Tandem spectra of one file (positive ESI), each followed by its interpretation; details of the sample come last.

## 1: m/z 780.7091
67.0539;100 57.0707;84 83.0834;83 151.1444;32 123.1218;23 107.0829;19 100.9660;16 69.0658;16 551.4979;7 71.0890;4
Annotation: Ion C48H94NO6+, likely [M+NH4]+ of C48H90O6; structure open. Some main peaks are unassigned, so the spectrum may be mixed. Elutes at 1905 s.

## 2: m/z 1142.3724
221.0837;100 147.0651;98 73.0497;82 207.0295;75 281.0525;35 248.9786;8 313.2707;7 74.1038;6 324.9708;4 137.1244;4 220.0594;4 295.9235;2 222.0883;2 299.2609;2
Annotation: Reads as siloxane background ion. Elutes at 1905 s.

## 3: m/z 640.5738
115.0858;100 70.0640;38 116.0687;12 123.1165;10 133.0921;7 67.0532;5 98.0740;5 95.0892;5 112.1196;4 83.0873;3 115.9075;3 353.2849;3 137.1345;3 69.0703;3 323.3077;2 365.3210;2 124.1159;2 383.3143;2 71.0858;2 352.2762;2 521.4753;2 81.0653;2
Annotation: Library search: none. No formula scored well. By mass alone: 115.0858 C5H11N2O+, 70.0640 C4H8N+. Often a marker: 70.0640 (proline immonium); isomers are possible. Elutes at 1901 s.

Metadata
Sample origin: Streptomyces sp.
Instrument: 6530A Q-TOF LC/MS
Study design: Extracts of environmental Streptomyces and Nocardia actinobacterial isolates from Mexico were profiled by LC-MS/MS for natural products discovery. The design is a survey of isolates without treatment groups.
This injection: latitude and longitude as deposited: 26.59 N, 102.03 W; strain: CC228A
Title: Mexican Actinobacterial Isolates
Accession: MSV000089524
